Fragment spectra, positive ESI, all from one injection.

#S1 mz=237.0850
55.0547 = 8 [C4H7+] / 58.0655 = 12 [C3H8N+] / 72.0809 = 12 [C4H10N+] / 83.0491 = 3 [C5H7O+] / 84.0807 = 9 [C5H10N+] / 101.0594 = 10 [C5H9O2+] / 110.0710 = 4 / 123.0550 = 6 [C6H7N2O+] / 138.0545 = 14 [C7H8NO2+ (loss of C2H6NNaO2)] / 138.0912 = 4 [C8H12NO+ (loss of CH2NNaO3)] / 140.0318 = 28 [C4H7NNaO3+ (loss of C5H7NO)] / 176.0705 = 4 / 190.0861 = 8 / 192.0868 = 4 / 192.1019 = 4 / 220.0577 = 4 [C9H11NNaO4+ (loss of NH3)] / 220.0962 = 21 / 237.0841 = 100 [precursor]
Result: Ion formula probably C9H14N2NaO4+. RT 29 s.

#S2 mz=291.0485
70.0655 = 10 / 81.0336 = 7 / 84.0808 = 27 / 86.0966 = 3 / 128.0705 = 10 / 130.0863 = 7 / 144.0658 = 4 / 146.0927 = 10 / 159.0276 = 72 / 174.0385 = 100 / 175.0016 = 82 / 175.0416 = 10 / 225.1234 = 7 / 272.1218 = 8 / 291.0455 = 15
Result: By mass alone: 130.0863 C6H12NO2+, 128.0705 C6H10NO2+, 84.0808 C5H10N+, 81.0336 C5H5O+, 70.0655 C4H8N+. Formula candidates: C8H12N4O6P+ 0.15. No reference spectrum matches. RT 23 s.

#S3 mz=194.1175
58.0656 = 19 [C3H8N+] / 107.0492 = 4 [C7H7O+ (loss of C4H9NO)] / 135.0440 = 61 [C8H7O2+ (loss of C3H9N)] / 136.0473 = 3 / 148.0758 = 2 / 166.0724 = 3 / 194.1175 = 100 [precursor]
Result: [M]+ of C11H16NO2; best candidate, uncertain: (4-carboxyphenyl)methyl-trimethylazanium, C[N+](C)(C)Cc1ccc(C(=O)O)cc1. RT 29 s.
Chance of each structure for C11H16NO2 [M]+: 0.57 (4-carboxyphenyl)methyl-trimethylazanium, C[N+](C)(C)Cc1ccc(C(=O)O)cc1; 0.06 (3-carboxyphenyl)methyl-trimethylazanium, C[N+](C)(C)Cc1cccc(C(=O)O)c1; 0.37 something else

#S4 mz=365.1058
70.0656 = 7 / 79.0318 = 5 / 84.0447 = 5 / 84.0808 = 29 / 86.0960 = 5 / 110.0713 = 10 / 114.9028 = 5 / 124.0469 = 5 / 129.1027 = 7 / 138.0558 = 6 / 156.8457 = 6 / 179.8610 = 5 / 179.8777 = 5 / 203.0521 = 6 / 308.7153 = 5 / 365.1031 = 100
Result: Neutral losses: C6H10O5 to 203.0521. By mass alone: 129.1027 C6H13N2O+, 110.0713 C5H8N3+, 86.0960 C5H12N+, 84.0808 C5H10N+, 84.0447 C4H6NO+, 70.0656 C4H8N+. Formula: undetermined. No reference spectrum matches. RT 28 s.

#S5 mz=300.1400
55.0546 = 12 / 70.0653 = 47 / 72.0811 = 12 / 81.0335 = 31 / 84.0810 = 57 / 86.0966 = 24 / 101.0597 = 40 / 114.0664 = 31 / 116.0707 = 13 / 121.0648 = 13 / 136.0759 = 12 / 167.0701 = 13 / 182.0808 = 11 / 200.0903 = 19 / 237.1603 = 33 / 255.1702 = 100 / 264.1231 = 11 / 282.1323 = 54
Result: By mass alone: 136.0759 C8H10NO+, 121.0648 C8H9O+, 116.0707 C5H10NO2+, 101.0597 C5H9O2+, 86.0966 C5H12N+, 84.0810 C5H10N+, 81.0335 C5H5O+, 72.0811 C4H10N+, 70.0653 C4H8N+, 55.0546 C4H7+. Formula: undetermined. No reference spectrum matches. RT 25 s.

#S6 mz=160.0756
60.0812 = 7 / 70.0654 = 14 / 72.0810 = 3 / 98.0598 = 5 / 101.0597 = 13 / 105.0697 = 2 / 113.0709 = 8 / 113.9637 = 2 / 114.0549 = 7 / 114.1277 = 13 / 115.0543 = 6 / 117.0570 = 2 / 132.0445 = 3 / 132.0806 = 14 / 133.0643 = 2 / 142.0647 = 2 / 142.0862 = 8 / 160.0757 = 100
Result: Ion C10H10NO+, likely [M+H]+ of C10H9NO; structure open. RT 28 s.

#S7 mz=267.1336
60.0447 = 4 [C2H6NO+] / 84.0808 = 34 [C5H10N+] / 85.0648 = 4 [C5H9O+] / 86.0965 = 5 [C5H12N+] / 96.0444 = 12 [C5H6NO+] / 101.0596 = 5 [C5H9O2+] / 126.0910 = 9 [C7H12NO+] / 130.0862 = 20 [C6H12NO2+] / 136.0618 = 41 / 150.0547 = 5 [C8H8NO2+] / 152.0564 = 8 / 164.0702 = 4 [C9H10NO2+] / 167.0812 = 4 [C8H11N2O2+] / 172.0971 = 6 [C8H14NO3+ (loss of C5H5NO)] / 197.0558 = 5 [C8H9N2O4+ (loss of C5H10)] / 208.0597 = 11 [C10H10NO4+ (loss of C3H9N)] / 249.1225 = 6 [C13H17N2O3+ (loss of H2O)] / 267.1335 = 100 [precursor]
Result: The ion is C13H19N2O4+. This ion alone may not settle the call. RT 23 s.

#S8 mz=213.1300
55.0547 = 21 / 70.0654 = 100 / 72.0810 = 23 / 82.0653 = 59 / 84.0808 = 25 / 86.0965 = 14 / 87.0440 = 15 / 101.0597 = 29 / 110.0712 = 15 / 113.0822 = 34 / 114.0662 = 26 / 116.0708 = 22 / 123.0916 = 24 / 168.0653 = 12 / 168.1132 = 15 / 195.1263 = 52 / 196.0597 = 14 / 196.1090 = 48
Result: By mass alone: 55.0547 C4H7+. Formula: undetermined. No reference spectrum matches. RT 24 s.

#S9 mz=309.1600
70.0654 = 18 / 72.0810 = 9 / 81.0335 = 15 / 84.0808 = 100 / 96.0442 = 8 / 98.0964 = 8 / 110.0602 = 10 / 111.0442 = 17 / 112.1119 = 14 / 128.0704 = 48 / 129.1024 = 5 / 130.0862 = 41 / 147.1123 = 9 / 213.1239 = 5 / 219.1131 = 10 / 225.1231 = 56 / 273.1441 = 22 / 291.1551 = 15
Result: By mass alone: 147.1123 C6H15N2O2+, 130.0862 C6H12NO2+, 128.0704 C6H10NO2+, 112.1119 C7H14N+, 111.0442 C6H7O2+, 110.0602 C6H8NO+, 98.0964 C6H12N+, 96.0442 C5H6NO+, 84.0808 C5H10N+, 81.0335 C5H5O+, 72.0810 C4H10N+, 70.0654 C4H8N+. Formula: undetermined. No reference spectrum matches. RT 21 s.

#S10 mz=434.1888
70.0654 = 8 [C4H8N+] / 72.0810 = 20 [C4H10N+] / 84.0809 = 4 [C5H10N+] / 112.0392 = 4 [C5H6NO2+] / 112.1117 = 4 [C7H14N+] / 127.0864 = 15 [C6H11N2O+] / 151.0865 = 4 [C8H11N2O+] / 169.0971 = 41 [C8H13N2O2+] / 183.1123 = 4 [C9H15N2O2+] / 201.0691 = 25 / 235.0567 = 5 / 240.1698 = 5 [C12H22N3O2+] / 257.1968 = 5 [C12H25N4O2+] / 272.1427 = 4 [C12H22N3O2S+] / 306.1298 = 5 [C12H24N3O2S2+] / 323.1563 = 13 [C12H27N4O2S2+] / 416.1801 = 7 / 434.1887 = 100 [precursor]
Result: Ion C17H32N5O4S2+, likely [M+H]+ of C17H31N5O4S2; structure open. RT 24 s.

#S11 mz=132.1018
61.0110 = 7 / 69.0702 = 4 / 72.9373 = 6 / 86.0601 = 3 / 86.0965 = 100 [C5H12N+ (loss of CH2O2)] / 87.0263 = 11 / 87.0553 = 3 / 87.0997 = 4 / 90.0549 = 79 [C3H8NO2+ (loss of C3H6)] / 113.9637 = 3 / 132.1017 = 6 [precursor]
Result: Ion C6H14NO2+, likely [M+H]+ of C6H13NO2; structure open. A better scan would help confirm this. RT 22 s.
Chance of each structure for C6H13NO2 [M+H]+: 0.23 2-(propan-2-ylamino)propanoic acid, CC(C)NC(C)C(=O)O; 0.07 Leucine, CC(C)CC(N)C(=O)O; 0.70 something else

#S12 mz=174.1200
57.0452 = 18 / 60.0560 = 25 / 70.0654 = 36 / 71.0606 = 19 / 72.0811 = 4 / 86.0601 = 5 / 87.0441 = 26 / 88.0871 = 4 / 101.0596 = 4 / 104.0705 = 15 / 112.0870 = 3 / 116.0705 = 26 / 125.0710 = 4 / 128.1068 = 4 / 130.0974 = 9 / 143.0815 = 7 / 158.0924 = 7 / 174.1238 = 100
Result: Formula: undetermined. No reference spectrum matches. RT 22 s.

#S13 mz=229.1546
70.0654 = 21 [C4H8N+] / 72.0811 = 12 [C4H10N+] / 81.0337 = 15 [C5H5O+] / 84.0447 = 6 [C4H6NO+] / 84.0809 = 7 [C5H10N+] / 86.0965 = 8 [C5H12N+] / 100.0757 = 12 [C5H10NO+] / 114.0549 = 5 [C5H8NO2+] / 114.0662 = 11 / 139.0864 = 5 [C7H11N2O+ (loss of C4H10O2)] / 142.0862 = 16 [C7H12NO2+ (loss of C4H9NO)] / 182.1169 = 8 [C10H16NO2+ (loss of CH5NO)] / 183.1104 = 7 / 193.0968 = 6 / 194.0807 = 5 / 211.1069 = 11 / 212.0906 = 5 / 229.1544 = 100 [precursor]
Result: Ion formula probably C11H21N2O3+. RT 24 s.

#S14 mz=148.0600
84.0445 = 100 [C4H6NO+ (loss of CH2O2 + H2O)] / 84.0809 = 39 / 85.0844 = 4 / 88.0393 = 4 / 89.9400 = 6 / 91.0543 = 8 / 102.0549 = 27 [C4H8NO2+ (loss of CH2O2)] / 103.0541 = 3 / 107.9504 = 8 / 119.0491 = 23 / 120.0527 = 7 / 121.0649 = 4 / 125.9611 = 7 / 130.0288 = 12 / 130.0498 = 27 [C5H8NO3+ (loss of H2O)] / 130.0862 = 14 / 130.9662 = 12 / 148.0611 = 6 [precursor]
Result: [M+H]+ of C5H9NO4, probably glutamic acid, NC(CCC(=O)O)C(=O)O. A better scan would help confirm this. RT 27 s.
Chance of each structure for C5H9NO4 [M+H]+: 0.82 glutamic acid, NC(CCC(=O)O)C(=O)O; 0.18 something else

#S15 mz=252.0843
55.0548 = 7 [C4H7+] / 70.0655 = 5 [C4H8N+] / 72.0810 = 18 [C4H10N+] / 84.0808 = 14 [C5H10N+] / 101.0598 = 12 [C5H9O2+] / 110.0712 = 5 / 117.0545 = 6 [C5H9O3+] / 121.0645 = 7 [C8H9O+] / 130.0860 = 5 [C6H12NO2+] / 134.0597 = 4 [C8H8NO+] / 136.0617 = 39 / 137.0457 = 15 / 152.0706 = 18 [C8H10NO2+] / 161.0711 = 7 / 204.0635 = 4 [C9H11NNaO3+ (loss of CH4O2)] / 207.0759 = 8 / 234.0755 = 4 / 252.0843 = 100 [precursor]
Result: The ion is C10H15NNaO5+. This ion alone may not settle the call. RT 23 s.

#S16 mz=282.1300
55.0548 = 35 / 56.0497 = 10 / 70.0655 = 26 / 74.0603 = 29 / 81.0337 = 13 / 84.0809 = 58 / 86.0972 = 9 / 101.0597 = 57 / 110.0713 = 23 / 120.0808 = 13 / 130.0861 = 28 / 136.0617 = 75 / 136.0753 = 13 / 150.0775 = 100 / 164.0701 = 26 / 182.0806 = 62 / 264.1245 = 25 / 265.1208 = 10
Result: By mass alone: 150.0775 C6H8N5+, 136.0617 C5H6N5+, 130.0861 C6H12NO2+, 120.0808 C8H10N+, 101.0597 C5H9O2+, 84.0809 C5H10N+, 81.0337 C5H5O+, 74.0603 C3H8NO+, 70.0655 C4H8N+, 56.0497 C3H6N+, 55.0548 C4H7+. Formula: undetermined. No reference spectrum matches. RT 27 s.

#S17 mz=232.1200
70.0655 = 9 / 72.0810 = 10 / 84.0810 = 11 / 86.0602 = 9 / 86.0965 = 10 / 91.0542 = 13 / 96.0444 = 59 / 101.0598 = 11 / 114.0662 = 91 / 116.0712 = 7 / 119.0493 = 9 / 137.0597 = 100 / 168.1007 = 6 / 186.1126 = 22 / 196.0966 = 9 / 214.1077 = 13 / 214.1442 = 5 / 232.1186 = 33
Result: By mass alone: 114.0662 C4H8N3O+, 101.0598 C5H9O2+, 96.0444 C5H6NO+, 86.0965 C5H12N+, 86.0602 C4H8NO+, 84.0810 C5H10N+, 72.0810 C4H10N+, 70.0655 C4H8N+. Formula: undetermined. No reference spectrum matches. RT 27 s.

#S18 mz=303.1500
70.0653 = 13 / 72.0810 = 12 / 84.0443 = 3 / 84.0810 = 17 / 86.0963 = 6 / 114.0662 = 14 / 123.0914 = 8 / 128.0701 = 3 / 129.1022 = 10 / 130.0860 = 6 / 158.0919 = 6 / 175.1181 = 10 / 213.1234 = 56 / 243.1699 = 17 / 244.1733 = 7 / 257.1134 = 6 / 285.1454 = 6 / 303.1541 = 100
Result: By mass alone: 158.0919 C6H12N3O2+, 130.0860 C6H12NO2+, 129.1022 C6H13N2O+, 123.0914 C7H11N2+, 114.0662 C4H8N3O+, 86.0963 C5H12N+, 84.0810 C5H10N+, 84.0443 C4H6NO+, 72.0810 C4H10N+, 70.0653 C4H8N+. Formula: undetermined. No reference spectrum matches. RT 20 s.

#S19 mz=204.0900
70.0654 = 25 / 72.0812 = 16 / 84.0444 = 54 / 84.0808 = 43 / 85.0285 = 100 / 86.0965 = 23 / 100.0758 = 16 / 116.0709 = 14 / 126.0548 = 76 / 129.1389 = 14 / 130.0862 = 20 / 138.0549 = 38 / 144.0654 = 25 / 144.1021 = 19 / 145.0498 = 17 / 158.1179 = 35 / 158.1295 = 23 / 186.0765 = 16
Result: By mass alone: 138.0549 C7H8NO2+, 100.0758 C5H10NO+, 86.0965 C5H12N+, 84.0808 C5H10N+, 84.0444 C4H6NO+, 72.0812 C4H10N+, 70.0654 C4H8N+. Formula: undetermined. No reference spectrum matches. RT 25 s.

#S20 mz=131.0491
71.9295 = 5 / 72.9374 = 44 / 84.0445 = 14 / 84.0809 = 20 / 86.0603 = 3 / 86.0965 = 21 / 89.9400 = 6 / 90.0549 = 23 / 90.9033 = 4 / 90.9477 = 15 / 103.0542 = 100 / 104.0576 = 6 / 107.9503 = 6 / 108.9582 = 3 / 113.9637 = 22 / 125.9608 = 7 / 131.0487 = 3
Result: Neutral losses: CO to 103.0542. By mass alone: 103.0542 C8H7+, 84.0809 C5H10N+. Formula: undetermined. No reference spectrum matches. RT 30 s.

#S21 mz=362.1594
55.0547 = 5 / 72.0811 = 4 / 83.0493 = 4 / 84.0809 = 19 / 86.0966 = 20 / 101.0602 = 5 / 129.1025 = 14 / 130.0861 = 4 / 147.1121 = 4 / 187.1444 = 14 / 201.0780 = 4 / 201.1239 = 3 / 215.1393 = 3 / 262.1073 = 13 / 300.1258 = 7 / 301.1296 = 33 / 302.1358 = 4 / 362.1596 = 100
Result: By mass alone: 130.0861 C6H12NO2+, 129.1025 C6H13N2O+, 101.0602 C5H9O2+, 86.0966 C5H12N+, 84.0809 C5H10N+, 83.0493 C5H7O+, 72.0811 C4H10N+, 55.0547 C4H7+. Formula: undetermined. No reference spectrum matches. RT 28 s.

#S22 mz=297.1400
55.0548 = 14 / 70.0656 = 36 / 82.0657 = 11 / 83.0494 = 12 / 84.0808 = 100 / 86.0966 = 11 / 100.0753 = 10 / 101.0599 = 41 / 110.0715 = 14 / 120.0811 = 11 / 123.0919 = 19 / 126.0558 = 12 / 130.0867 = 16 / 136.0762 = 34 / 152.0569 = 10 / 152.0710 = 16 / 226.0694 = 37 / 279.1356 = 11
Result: By mass alone: 152.0710 C8H10NO2+, 136.0762 C8H10NO+, 130.0867 C6H12NO2+, 123.0919 C7H11N2+, 120.0811 C8H10N+, 110.0715 C5H8N3+, 100.0753 C5H10NO+, 86.0966 C5H12N+, 84.0808 C5H10N+, 83.0494 C5H7O+, 82.0657 C5H8N+, 70.0656 C4H8N+, 55.0548 C4H7+. Formula: undetermined. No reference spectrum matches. RT 28 s.

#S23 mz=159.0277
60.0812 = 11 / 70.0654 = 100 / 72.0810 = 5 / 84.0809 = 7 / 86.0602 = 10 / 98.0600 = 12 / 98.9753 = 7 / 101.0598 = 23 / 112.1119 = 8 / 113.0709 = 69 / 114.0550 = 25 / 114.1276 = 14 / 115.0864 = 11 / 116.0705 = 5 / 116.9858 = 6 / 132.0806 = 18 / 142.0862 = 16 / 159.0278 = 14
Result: The ion is C5H4N4NaO+. Possibly formed in the source. Much of the strong signal is not assigned to this ion. RT 26 s.

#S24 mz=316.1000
70.0654 = 13 [C4H8N+] / 84.0809 = 16 [C5H10N+] / 86.0963 = 7 [C5H12N+] / 113.0204 = 3 [C3H6NaO3+] / 114.0663 = 6 / 116.0708 = 2 [C5H10NO2+] / 129.1024 = 8 / 130.0861 = 7 [C6H12NO2+] / 143.0318 = 2 [C4H8NaO4+] / 143.1177 = 2 / 159.0278 = 6 [C6H7O5+] / 196.0945 = 5 [C8H15NNaO3+] / 208.0571 = 4 [C8H11NNaO4+] / 226.0686 = 26 [C8H13NNaO5+ (loss of C3H6O3)] / 244.0788 = 16 [C8H15NNaO6+ (loss of C3H4O2)] / 298.0902 = 5 [C11H17NNaO7+ (loss of H2O)] / 299.1602 = 2 / 316.1006 = 100 [precursor]
Result: [M+Na]+ of C11H19NO8, probably N-Acetylmuramic Acid, CC(=O)NC1C(O)OC(CO)C(O)C1OC(C)C(=O)O. RT 22 s.
Chance of each structure for C11H19NO8 [M+Na]+: 0.88 N-Acetylmuramic Acid, CC(=O)NC1C(O)OC(CO)C(O)C1OC(C)C(=O)O; 0.12 something else

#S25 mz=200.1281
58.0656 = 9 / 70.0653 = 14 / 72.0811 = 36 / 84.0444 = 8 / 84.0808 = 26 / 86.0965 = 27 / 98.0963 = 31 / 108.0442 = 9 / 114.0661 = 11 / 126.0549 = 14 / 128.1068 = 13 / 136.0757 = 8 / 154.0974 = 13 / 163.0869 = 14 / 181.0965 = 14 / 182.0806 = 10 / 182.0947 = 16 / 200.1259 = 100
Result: Formula candidates: C10H18NO3+ 0.84. Assuming C10H18NO3+: peaks explained: 136.0757 C8H10NO+, 128.1068 C7H14NO+, 126.0549 C6H8NO2+, 108.0442 C6H6NO+, 98.0963 C6H12N+, 86.0965 C5H12N+, 84.0808 C5H10N+, 84.0444 C4H6NO+, 72.0811 C4H10N+, 70.0653 C4H8N+, 58.0656 C3H8N+. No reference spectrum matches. RT 25 s.

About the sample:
Sample origin: Rattus norvegicus
MS platform: Q Exactive
Study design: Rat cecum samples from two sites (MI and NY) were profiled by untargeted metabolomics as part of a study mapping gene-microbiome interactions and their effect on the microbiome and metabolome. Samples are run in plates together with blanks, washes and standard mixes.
This injection: material: cecum; setting: site MI; extract: 50% MeOH; method: C18 reverse phase, positive mode, Q Exactive
Title: CMI - SEED - Cecum Metabolomics
MassIVE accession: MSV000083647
